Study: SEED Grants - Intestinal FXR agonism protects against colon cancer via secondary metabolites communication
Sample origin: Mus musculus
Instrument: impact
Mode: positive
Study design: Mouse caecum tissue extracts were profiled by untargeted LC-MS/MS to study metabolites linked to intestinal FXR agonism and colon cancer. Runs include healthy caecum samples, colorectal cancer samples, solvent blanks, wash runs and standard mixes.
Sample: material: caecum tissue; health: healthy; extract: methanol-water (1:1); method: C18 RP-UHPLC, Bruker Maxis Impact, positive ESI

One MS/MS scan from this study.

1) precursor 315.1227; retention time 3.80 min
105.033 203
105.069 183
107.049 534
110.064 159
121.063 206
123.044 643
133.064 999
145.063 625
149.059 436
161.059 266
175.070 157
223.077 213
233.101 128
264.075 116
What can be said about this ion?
Likely formula C18H18O5 ([M+H]+, ion C18H19O5+).
Chance of each structure for C18H18O5 [M+H]+: 6-Hydroxyenterolactone, O=C1OCC(Cc2cccc(O)c2)C1Cc1cc(O)ccc1O: 5%; 3-hydroxy-3,4-bis[(3-hydroxyphenyl)methyl]oxolan-2-one, O=C1OCC(Cc2cccc(O)c2)C1(O)Cc1cccc(O)c1: 4%; 6'-Hydroxyenterolactone, O=C1OCC(Cc2cc(O)ccc2O)C1Cc1cccc(O)c1: 4%; 2'-Hydroxyenterolactone, O=C1OCC(Cc2cccc(O)c2O)C1Cc1cccc(O)c1: 3%; 5-Hydroxyenterolactone, O=C1OCC(Cc2cccc(O)c2)C1Cc1cc(O)cc(O)c1: 3%; not listed: 81%
Peaks: 105.033: C7H5O+; 105.069: C8H9+; 107.049: C7H7O+; 121.063: C8H9O+; 123.044: C7H7O2+; 133.064: C9H9O+; 145.063: C10H9O+; 149.059: C9H9O2+; 161.059: C10H9O2+
